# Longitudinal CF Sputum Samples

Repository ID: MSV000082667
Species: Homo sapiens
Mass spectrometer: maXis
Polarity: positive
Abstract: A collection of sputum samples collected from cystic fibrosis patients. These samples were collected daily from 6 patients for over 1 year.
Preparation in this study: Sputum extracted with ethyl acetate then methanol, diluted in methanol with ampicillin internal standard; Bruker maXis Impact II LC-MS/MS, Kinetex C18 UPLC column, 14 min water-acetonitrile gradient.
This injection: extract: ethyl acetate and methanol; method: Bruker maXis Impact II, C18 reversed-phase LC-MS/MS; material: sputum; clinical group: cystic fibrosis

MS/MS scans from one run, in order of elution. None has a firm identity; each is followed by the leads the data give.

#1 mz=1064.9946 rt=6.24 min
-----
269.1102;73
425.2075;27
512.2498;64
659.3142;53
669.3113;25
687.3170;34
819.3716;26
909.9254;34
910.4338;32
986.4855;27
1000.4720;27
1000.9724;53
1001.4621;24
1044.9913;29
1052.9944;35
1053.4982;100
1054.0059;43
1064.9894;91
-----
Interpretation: Precursor loses HF to 1044.9913.

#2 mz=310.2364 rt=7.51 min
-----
107.0489;100 C7H7O+
108.0519;7
123.1202;6
129.0702;9 C10H9+ (loss of C8H23NO3)
131.0471;10
137.0962;12 C9H13O+ (loss of C9H19NO2)
143.0344;8
149.0545;6
163.1041;16
184.0775;13
184.8642;6
188.1543;6
192.9557;11
200.8582;8
216.9809;11
296.0708;9
-----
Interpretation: Tentative composition C18H32NO3+. Confidence 0.79.

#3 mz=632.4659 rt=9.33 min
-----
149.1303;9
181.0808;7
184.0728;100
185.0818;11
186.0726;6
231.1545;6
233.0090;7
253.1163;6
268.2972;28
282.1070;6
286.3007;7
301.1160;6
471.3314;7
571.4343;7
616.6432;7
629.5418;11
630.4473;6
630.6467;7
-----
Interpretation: C34H67NO7P+; most likely C34H66NO7P as [M+H]+. No structure assigned. This scan alone may not settle the call. Confidence 0.75.

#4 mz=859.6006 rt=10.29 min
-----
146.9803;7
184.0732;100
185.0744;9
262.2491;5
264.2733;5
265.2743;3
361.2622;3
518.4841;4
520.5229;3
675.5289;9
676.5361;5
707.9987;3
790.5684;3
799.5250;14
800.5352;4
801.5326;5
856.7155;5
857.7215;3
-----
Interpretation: Tentatively the lipid PC 42:8 (C50H84NO8P, [M+H]+). The selected precursor is its M+1 isotope peak. Confidence 0.69.

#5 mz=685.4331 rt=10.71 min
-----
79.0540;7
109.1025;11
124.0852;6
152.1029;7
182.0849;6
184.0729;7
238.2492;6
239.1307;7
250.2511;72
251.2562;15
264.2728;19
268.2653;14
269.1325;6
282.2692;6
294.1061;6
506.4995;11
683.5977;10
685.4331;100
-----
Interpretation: By mass alone: 79.0540 C6H7+.

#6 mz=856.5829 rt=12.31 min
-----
146.9814;13
176.1210;3
184.0729;100
185.0771;12
673.5154;10
674.5015;3
675.5272;8
676.5407;4 C41H75NO4P+ (loss of C9H8O4)
733.5172;7
790.5765;5
792.5811;6
797.5074;15 C47H74O8P+ (loss of C3H9N)
798.5125;4
799.5151;9
852.6763;5
853.6846;6
854.7023;9
856.5795;19 C50H83NO8P+ precursor
-----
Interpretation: C50H83NO8P+; most likely C50H82NO8P as [M+H]+. No structure assigned. Likely class: Glycerophospholipids. Confidence 0.84.

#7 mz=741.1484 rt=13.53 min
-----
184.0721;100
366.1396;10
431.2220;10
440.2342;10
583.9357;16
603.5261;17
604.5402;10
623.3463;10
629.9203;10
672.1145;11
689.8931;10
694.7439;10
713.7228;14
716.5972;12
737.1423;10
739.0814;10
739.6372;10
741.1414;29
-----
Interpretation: Tentative formulas, best first: C31H33O21+ (score 0.08, explains 31%).
